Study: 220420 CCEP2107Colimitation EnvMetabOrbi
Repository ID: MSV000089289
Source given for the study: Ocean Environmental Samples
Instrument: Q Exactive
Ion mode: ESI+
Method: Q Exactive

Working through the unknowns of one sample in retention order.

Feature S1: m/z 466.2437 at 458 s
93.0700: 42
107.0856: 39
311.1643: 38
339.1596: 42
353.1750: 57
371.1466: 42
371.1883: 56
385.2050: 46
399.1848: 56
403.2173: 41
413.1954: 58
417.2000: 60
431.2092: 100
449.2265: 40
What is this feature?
Ion C24H36NO8+, likely [M+NH4]+ of C24H32O8; structure open. Estimated probability 0.73.
Peak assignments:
- 413.1954: C24H29O6+ loss of 2 H2O + NH3
- 353.1750: C22H25O4+
- 339.1596: C21H23O4+
- 107.0856: C8H11+
- 93.0700: C7H9+

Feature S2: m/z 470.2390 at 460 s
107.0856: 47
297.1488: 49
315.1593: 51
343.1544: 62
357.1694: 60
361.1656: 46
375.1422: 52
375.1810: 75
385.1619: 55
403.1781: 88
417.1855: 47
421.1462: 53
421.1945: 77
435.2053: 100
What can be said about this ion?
Ion C23H36NO9+, likely [M+NH4]+ of C23H32O9; structure open. This scan alone may not settle the call. Estimated probability 0.93.
Peak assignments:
- 375.1810: C21H27O6+ loss of C2H9NO3
- 361.1656: C20H25O6+
- 357.1694: C21H25O5+
- 343.1544: C20H23O5+
- 107.0856: C8H11+

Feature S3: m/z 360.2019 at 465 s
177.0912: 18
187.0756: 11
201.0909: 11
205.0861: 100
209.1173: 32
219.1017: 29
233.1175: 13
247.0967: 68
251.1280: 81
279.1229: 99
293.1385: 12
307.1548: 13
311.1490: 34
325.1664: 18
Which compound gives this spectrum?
Probably not a sample metabolite as such: calcium adduct ion, CaC12H33N4O4Na+. Estimated probability 0.62.

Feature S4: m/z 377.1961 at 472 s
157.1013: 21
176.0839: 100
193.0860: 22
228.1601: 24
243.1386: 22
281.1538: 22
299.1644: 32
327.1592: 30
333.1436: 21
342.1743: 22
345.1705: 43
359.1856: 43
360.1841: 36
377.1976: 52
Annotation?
Ion C21H29O6+, likely [M+H]+ of C21H28O6; structure open. Estimated probability 0.83.
Peak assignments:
- 377.1976: precursor
- 359.1856: C21H27O5+ loss of H2O
- 345.1705: C20H25O5+ loss of CH4O
- 327.1592: C20H23O4+ loss of CH6O2
- 299.1644: C19H23O3+ loss of C2H6O3
- 281.1538: C19H21O2+ loss of C2H8O4
- 243.1386: C16H19O2+
- 193.0860: C11H13O3+
- 176.0839: C11H12O2+•
- 157.1013: C12H13+
Ranked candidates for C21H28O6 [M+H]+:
- picrasin B, COC1=C(C)C2CC(=O)OC3CC4C(C)CC(O)C(=O)C4(C)C(C1=O)C32C (30%)
- 12alpha-Hydroxy-13,18-dehydroparain, C=C1C(O)C(O)C2C3(C)C(=O)C(OC)=CC(C)C3CC3OC(=O)CC1C32C (3%)
- none of these (67%)

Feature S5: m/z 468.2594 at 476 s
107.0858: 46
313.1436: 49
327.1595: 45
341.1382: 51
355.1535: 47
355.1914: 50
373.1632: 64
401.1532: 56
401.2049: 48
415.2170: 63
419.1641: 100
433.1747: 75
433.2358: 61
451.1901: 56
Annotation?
Ion formula C24H38NO8+; adduct and structure open.

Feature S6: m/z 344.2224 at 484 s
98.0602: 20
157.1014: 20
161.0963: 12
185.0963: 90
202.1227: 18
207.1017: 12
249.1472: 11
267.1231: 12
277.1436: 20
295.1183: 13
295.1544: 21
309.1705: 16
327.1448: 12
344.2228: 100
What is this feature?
Ion formula C21H30NO3+; adduct and structure open. This scan alone may not settle the call. Estimated probability 0.97.
Peak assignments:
- 344.2228: precursor
- 207.1017: C12H15O3+
- 202.1227: C13H16NO+
- 185.0963: C13H13O+
- 161.0963: C11H13O+
- 157.1014: C12H13+
- 98.0602: C5H8NO+

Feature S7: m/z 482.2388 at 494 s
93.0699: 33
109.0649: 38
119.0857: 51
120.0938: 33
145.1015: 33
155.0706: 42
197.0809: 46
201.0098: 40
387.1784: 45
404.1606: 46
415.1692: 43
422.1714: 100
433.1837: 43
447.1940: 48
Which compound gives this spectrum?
Ion formula probably C24H36NO9+. Estimated probability 0.56.
Peak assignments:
- 197.0809: C10H13O4+
- 155.0706: C8H11O3+
- 145.1015: C11H13+
- 120.0938: C9H12+•
- 119.0857: C9H11+
- 109.0649: C7H9O+
- 93.0699: C7H9+

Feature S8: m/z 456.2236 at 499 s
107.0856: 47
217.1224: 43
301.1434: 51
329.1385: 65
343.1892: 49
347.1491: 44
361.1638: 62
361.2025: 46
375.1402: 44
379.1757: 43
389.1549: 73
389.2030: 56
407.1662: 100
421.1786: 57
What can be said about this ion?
Ion C22H34NO9+, likely [M+NH4]+ of C22H30O9; structure open. Estimated probability 0.92.
Peak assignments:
- 379.1757: C20H27O7+ loss of C2H7NO2
- 347.1491: C19H23O6+
- 329.1385: C19H21O5+
- 217.1224: C14H17O2+
- 107.0856: C8H11+

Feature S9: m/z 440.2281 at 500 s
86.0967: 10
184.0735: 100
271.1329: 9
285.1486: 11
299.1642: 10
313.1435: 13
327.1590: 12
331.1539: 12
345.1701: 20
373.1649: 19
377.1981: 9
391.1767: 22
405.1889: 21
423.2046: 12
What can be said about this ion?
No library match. Ranked ion formulas (unconfirmed): C22H34NO8+ (score 0.73, explains 63%). Assuming C22H34NO8+: fragments: 373.1649 C21H25O6+, 345.1701 C20H25O5+, 331.1539 C19H23O5+, 327.1590 C20H23O4+, 313.1435 C19H21O4+, 299.1642 C19H23O3+.

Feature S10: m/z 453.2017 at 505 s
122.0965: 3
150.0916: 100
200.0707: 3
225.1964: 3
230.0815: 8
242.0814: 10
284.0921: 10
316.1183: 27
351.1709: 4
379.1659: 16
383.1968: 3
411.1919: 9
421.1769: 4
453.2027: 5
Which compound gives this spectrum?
Ion formula probably C25H29N2O6+. Estimated probability 0.88.
Peak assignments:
- 453.2027: precursor
- 411.1919: C23H27N2O5+ loss of C2H2O
- 379.1659: C22H23N2O4+ loss of C3H6O2
- 351.1709: C21H23N2O3+
- 316.1183: C17H18NO5+
- 284.0921: C16H14NO4+
- 242.0814: C14H12NO3+
- 230.0815: C13H12NO3+
- 150.0916: C9H12NO+

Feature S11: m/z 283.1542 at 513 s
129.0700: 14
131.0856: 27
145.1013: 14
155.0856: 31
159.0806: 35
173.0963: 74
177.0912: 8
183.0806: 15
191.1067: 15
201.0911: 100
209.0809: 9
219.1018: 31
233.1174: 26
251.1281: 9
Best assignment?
Ion C15H23O5+, likely [M+H]+ of C15H22O5; structure open. Estimated probability 0.89.
Peak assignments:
- 251.1281: C14H19O4+ loss of CH4O
- 233.1174: C14H17O3+ loss of CH6O2
- 219.1018: C13H15O3+ loss of C2H8O2
- 209.0809: C11H13O4+ loss of C4H10O
- 201.0911: C13H13O2+ loss of C2H10O3
- 191.1067: C12H15O2+ loss of C3H8O3
- 183.0806: C13H11O+
- 177.0912: C11H13O2+
- 173.0963: C12H13O+
- 155.0856: C12H11+
- 145.1013: C11H13+
- 131.0856: C10H11+
- 129.0700: C10H9+

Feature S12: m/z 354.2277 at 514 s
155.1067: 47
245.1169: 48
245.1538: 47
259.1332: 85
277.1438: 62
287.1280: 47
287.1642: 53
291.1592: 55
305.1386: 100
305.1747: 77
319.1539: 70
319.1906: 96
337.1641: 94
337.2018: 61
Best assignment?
Ion C19H32NO5+, likely [M+NH4]+ of C19H28O5; structure open. Estimated probability 0.97.
Peak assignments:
- 337.2018: C19H29O5+ loss of NH3
- 319.1906: C19H27O4+ loss of H2O + NH3
- 305.1747: C18H25O4+ loss of CH7NO
- 291.1592: C17H23O4+ loss of C2H9NO
- 287.1642: C18H23O3+ loss of CH9NO2
- 277.1438: C16H21O4+ loss of C3H11NO
- 259.1332: C16H19O3+ loss of C3H13NO2
- 245.1538: C16H21O2+
- 155.1067: C9H15O2+

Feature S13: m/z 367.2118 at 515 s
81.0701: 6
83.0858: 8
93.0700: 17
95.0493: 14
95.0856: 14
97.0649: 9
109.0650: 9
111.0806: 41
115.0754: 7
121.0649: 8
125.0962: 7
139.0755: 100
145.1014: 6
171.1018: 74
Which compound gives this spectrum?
Ion C20H31O6+, likely [M+H]+ of C20H30O6; structure open. Estimated probability 0.87.
Peak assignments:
- 171.1018: C9H15O3+
- 145.1014: C11H13+
- 139.0755: C8H11O2+
- 125.0962: C8H13O+
- 121.0649: C8H9O+
- 115.0754: C6H11O2+
- 111.0806: C7H11O+
- 109.0650: C7H9O+
- 97.0649: C6H9O+
- 95.0856: C7H11+
- 95.0493: C6H7O+
- 93.0700: C7H9+
- 83.0858: C6H11+
- 81.0701: C6H9+

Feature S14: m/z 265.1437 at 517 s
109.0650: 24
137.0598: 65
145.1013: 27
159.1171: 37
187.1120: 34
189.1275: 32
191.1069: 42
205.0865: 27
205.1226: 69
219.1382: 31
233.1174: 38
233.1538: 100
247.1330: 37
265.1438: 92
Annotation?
Ion formula C15H21O4+; adduct and structure open. Estimated probability 1.00.
Peak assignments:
- 265.1438: precursor
- 247.1330: C15H19O3+ loss of H2O
- 233.1174: C14H17O3+ loss of CH4O
- 219.1382: C14H19O2+ loss of CH2O2
- 205.1226: C13H17O2+ loss of C2H4O2
- 205.0865: C12H13O3+ loss of C3H8O
- 191.1069: C12H15O2+ loss of C3H6O2
- 189.1275: C13H17O+ loss of C2H4O3
- 187.1120: C13H15O+ loss of C2H6O3
- 159.1171: C12H15+
- 145.1013: C11H13+
- 137.0598: C8H9O2+
- 109.0650: C7H9O+

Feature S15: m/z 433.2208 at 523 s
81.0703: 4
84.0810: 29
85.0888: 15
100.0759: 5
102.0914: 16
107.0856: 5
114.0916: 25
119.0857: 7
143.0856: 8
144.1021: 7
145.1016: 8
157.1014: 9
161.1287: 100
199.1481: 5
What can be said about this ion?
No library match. No confident formula. Low-mass fragments fit 161.1287 C7H17N2O2+, 157.1014 C12H13+, 145.1016 C11H13+, 144.1021 C7H14NO2+, 143.0856 C11H11+, 119.0857 C9H11+, 114.0916 C6H12NO+, 107.0856 C8H11+, 102.0914 C5H12NO+, 84.0810 C5H10N+. Commonly read as 84.0810 (lysine or pipecolate immonium), though other structures fit.

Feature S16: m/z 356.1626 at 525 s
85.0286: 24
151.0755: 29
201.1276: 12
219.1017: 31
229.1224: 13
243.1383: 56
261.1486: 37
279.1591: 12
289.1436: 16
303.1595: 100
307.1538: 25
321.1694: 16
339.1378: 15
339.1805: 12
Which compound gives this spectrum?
Probably not a sample metabolite as such: calcium adduct ion, CaC15H28N2O5+. Estimated probability 0.64.

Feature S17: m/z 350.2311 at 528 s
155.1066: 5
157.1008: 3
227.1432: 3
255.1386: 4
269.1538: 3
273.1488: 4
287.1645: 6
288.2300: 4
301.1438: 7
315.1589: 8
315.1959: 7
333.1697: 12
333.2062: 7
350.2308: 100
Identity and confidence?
Ion formula probably C18H33NNaO4+. Another ion of the same compound would help confirm this.

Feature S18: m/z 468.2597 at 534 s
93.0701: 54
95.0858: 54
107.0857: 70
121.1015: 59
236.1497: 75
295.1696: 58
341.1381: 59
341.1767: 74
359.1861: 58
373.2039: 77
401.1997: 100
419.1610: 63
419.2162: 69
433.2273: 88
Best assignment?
Ion formula C24H38NO8+; adduct and structure open. Estimated probability 0.99.
Peak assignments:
- 359.1861: C21H27O5+
- 236.1497: C10H22NO5+
- 121.1015: C9H13+
- 107.0857: C8H11+
- 95.0858: C7H11+
- 93.0701: C7H9+

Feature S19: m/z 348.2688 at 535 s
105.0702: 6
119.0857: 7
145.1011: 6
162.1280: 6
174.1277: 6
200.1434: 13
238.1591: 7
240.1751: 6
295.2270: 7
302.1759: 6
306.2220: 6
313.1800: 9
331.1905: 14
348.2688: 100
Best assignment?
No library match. No confident formula. Neutral losses: C3H6 to 306.2220. Low-mass fragments fit 174.1277 C12H16N+, 162.1280 C11H16N+, 145.1011 C11H13+, 119.0857 C9H11+, 105.0702 C8H9+.

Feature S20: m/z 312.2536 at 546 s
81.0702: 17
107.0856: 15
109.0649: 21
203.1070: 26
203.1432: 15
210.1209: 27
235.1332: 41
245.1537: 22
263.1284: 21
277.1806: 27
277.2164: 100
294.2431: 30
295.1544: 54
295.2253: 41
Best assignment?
Ion formula C18H34NO3+; adduct and structure open. This scan alone may not settle the call. Some main peaks are unassigned, so the spectrum may be mixed.

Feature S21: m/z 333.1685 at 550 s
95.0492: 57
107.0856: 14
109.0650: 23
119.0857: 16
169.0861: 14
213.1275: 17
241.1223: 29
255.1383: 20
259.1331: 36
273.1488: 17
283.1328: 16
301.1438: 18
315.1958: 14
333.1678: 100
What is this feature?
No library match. No confident formula. Low-mass fragments fit 169.0861 C9H13O3+, 119.0857 C9H11+, 109.0650 C7H9O+, 107.0856 C8H11+, 95.0492 C6H7O+.

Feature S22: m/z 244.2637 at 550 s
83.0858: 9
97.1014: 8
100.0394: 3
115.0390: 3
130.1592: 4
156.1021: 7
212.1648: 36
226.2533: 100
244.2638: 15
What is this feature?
Ion C15H34NO+, likely [M+H]+ of C15H33NO; structure open. Estimated probability 0.98.
Peak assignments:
- 244.2638: precursor
- 226.2533: C15H32N+ loss of H2O
- 130.1592: C8H20N+
- 97.1014: C7H13+
- 83.0858: C6H11+
Ranked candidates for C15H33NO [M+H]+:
- 1-aminopentadecan-2-ol, CCCCCCCCCCCCCC(O)CN (6%)
- none of these (94%)

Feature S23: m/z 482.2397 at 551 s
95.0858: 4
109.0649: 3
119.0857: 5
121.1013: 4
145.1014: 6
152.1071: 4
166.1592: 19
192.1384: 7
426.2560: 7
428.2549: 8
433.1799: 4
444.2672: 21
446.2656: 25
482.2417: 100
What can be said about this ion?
Ion formula probably C24H36NO9+. This scan alone may not settle the call. Estimated probability 0.75.
Peak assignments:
- 482.2417: precursor
- 192.1384: C12H18NO+
- 166.1592: C11H20N+
- 152.1071: C9H14NO+
- 145.1014: C11H13+
- 121.1013: C9H13+
- 119.0857: C9H11+
- 109.0649: C7H9O+
- 95.0858: C7H11+

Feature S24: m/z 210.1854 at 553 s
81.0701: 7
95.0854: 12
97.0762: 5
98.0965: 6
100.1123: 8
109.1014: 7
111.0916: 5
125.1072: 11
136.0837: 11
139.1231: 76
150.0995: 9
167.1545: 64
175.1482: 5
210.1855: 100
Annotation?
Ion formula probably C13H24NO+. Some main peaks are unassigned, so the spectrum may be mixed.

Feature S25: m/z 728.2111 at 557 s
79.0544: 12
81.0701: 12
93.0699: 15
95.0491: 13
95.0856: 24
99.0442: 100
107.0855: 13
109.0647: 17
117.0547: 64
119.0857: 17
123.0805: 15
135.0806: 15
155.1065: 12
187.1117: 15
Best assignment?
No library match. Ranked ion formulas (unconfirmed): C24H42NO24+ (score 0.15, explains 96%). Low-mass fragments fit 155.1065 C9H15O2+, 135.0806 C9H11O+, 123.0805 C8H11O+, 119.0857 C9H11+, 117.0547 C5H9O3+, 109.0647 C7H9O+, 107.0855 C8H11+, 99.0442 C5H7O2+, 95.0856 C7H11+, 95.0491 C6H7O+, 93.0699 C7H9+, 81.0701 C6H9+, 79.0544 C6H7+.

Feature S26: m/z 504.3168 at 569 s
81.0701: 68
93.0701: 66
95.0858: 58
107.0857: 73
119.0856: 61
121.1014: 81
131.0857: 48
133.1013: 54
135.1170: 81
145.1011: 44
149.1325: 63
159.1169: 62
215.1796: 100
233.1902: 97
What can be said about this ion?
Ion C25H46NO9+, likely [M+NH4]+ of C25H42O9; structure open. Estimated probability 0.90.
Peak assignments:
- 233.1902: C16H25O+
- 215.1796: C16H23+
- 159.1169: C12H15+
- 149.1325: C11H17+
- 145.1011: C11H13+
- 135.1170: C10H15+
- 133.1013: C10H13+
- 131.0857: C10H11+
- 121.1014: C9H13+
- 119.0856: C9H11+
- 107.0857: C8H11+
- 95.0858: C7H11+
- 93.0701: C7H9+
- 81.0701: C6H9+

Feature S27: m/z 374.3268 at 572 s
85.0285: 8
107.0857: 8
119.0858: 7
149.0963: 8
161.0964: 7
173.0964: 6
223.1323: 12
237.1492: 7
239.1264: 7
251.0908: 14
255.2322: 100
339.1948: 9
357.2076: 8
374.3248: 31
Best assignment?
Ion formula probably C21H44NO4+. This scan alone may not settle the call. Estimated probability 0.71.
Peak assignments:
- 374.3248: precursor
- 255.2322: C16H31O2+
- 161.0964: C11H13O+
- 149.0963: C10H13O+
- 119.0858: C9H11+
- 107.0857: C8H11+
- 85.0285: C4H5O2+
Ranked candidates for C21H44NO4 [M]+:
- bis(2-hydroxyethyl)-methyl-(2-tetradecanoyloxyethyl)azanium, CCCCCCCCCCCCCC(=O)OCC[N+](C)(CCO)CCO (10%)
- none of these (90%)

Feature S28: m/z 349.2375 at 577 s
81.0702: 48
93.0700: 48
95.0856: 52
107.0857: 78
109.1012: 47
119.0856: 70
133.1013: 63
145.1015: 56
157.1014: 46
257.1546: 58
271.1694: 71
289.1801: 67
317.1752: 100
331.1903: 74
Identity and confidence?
Ion C21H33O4+, likely [M+H]+ of C21H32O4; structure open. Estimated probability 0.83.
Peak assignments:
- 289.1801: C18H25O3+ loss of C3H8O
- 271.1694: C18H23O2+ loss of C3H10O2
- 157.1014: C12H13+
- 145.1015: C11H13+
- 133.1013: C10H13+
- 119.0856: C9H11+
- 109.1012: C8H13+
- 107.0857: C8H11+
- 95.0856: C7H11+
- 93.0700: C7H9+
- 81.0702: C6H9+

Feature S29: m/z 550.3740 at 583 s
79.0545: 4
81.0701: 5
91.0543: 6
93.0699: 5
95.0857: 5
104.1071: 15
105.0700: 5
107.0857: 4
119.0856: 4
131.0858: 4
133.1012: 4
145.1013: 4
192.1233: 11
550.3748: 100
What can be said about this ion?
Ion formula probably C31H52NO7+. Estimated probability 0.76.
Peak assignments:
- 550.3748: precursor
- 192.1233: C8H18NO4+
- 145.1013: C11H13+
- 133.1012: C10H13+
- 131.0858: C10H11+
- 119.0856: C9H11+
- 107.0857: C8H11+
- 105.0700: C8H9+
- 104.1071: C5H14NO+
- 95.0857: C7H11+
- 93.0699: C7H9+
- 91.0543: C7H7+
- 81.0701: C6H9+
- 79.0545: C6H7+
